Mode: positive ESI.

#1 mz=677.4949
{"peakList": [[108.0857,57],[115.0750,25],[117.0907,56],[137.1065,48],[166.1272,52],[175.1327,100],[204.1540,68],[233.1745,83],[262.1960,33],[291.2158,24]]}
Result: Low-mass fragments fit 117.0907 C6H13O2+, 115.0750 C6H11O2+. No confident formula. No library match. Elutes at 7.8 min.

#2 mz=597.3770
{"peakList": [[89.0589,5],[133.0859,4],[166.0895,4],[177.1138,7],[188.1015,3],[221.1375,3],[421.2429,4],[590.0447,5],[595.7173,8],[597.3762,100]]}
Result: Low-mass fragments fit 133.0859 C6H13O3+. Often a marker: 133.0859 (polyethylene glycol unit); isomers are possible. No confident formula. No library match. Elutes at 7.8 min.

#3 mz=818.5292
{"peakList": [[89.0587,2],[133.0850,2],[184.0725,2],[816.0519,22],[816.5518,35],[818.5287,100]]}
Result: Tentative composition C46H77NO9P+. This scan alone may not settle the call. Elutes at 7.9 min.

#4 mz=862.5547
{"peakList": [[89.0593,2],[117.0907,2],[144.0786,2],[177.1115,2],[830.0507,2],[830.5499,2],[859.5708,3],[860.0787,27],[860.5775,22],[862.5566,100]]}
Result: Low-mass fragments fit 117.0907 C6H13O2+, 89.0593 C4H9O2+. No confident formula. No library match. Elutes at 7.8 min.

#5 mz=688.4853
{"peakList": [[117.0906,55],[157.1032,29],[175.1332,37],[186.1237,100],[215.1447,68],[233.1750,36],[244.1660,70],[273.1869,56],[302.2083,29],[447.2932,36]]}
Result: Low-mass fragments fit 117.0906 C6H13O2+. No confident formula. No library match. Elutes at 7.8 min.

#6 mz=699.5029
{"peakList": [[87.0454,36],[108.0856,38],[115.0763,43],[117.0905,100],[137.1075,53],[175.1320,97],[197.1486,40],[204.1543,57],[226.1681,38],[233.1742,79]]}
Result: Low-mass fragments fit 137.1075 C8H13N2+. No confident formula. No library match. Elutes at 7.8 min.

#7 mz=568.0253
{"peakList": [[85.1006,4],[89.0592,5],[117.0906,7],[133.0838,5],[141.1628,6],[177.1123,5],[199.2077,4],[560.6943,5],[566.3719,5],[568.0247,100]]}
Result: Low-mass fragments fit 117.0906 C6H13O2+, 89.0592 C4H9O2+, 85.1006 C6H13+. Often a marker: 89.0592 (polyethylene glycol unit); isomers are possible. No confident formula. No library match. Elutes at 7.8 min.

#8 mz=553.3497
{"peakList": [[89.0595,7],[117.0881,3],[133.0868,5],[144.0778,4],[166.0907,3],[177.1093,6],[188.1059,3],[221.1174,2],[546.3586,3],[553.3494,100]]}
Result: Tentative composition C32H50NaO6+. This scan alone may not settle the call. Elutes at 7.9 min.
